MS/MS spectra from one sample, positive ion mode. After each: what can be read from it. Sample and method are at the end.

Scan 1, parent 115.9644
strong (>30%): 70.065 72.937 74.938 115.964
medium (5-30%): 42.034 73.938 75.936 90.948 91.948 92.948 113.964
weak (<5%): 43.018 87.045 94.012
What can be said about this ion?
Likely inorganic or metal-containing ion. Eluted at 0.0 min. Collision energy 30.

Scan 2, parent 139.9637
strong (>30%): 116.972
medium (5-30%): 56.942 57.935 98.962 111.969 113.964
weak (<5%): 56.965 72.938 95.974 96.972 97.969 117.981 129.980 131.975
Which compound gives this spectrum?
Likely inorganic or metal-containing ion. Eluted at 0.0 min. Collision energy 30.

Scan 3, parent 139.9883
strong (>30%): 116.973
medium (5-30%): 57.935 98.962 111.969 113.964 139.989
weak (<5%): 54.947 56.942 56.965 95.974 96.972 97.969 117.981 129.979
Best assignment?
Likely inorganic or metal-containing ion. The spectrum may be mixed. Eluted at 0.0 min. Collision energy 30.

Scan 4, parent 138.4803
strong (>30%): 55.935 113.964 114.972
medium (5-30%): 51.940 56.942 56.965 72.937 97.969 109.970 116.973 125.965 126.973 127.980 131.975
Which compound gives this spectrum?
Likely inorganic or metal-containing ion. The spectrum may be mixed. Eluted at 0.0 min. Collision energy 30.

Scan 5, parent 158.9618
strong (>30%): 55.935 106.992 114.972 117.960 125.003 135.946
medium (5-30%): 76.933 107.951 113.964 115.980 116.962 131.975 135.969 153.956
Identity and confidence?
Likely inorganic or metal-containing ion. Eluted at 0.0 min. Collision energy 30.

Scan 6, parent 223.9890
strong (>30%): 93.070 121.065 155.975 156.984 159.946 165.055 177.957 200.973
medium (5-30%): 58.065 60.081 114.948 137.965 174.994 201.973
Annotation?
No confident formula. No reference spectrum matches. Eluted at 0.0 min. Collision energy 30.

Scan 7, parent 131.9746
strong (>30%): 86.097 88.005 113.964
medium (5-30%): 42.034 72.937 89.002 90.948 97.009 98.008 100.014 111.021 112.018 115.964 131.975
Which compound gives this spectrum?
Reads as iron adduct ion (FeC2H6NO2+). A better scan would help confirm this. Eluted at 0.0 min. Collision energy 30.

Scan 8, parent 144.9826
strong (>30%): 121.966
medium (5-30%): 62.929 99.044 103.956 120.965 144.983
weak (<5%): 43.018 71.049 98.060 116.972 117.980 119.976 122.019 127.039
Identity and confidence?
Likely inorganic or metal-containing ion. Eluted at 0.0 min. Collision energy 30.

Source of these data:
Mass spectrometer: Thermo Orbitrap Exploris 120
Material: sterilized milk culture
Group: thermophile
Treatment: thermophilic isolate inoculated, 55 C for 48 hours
Strain: isolate BR2
Method: positive ion mode
Sample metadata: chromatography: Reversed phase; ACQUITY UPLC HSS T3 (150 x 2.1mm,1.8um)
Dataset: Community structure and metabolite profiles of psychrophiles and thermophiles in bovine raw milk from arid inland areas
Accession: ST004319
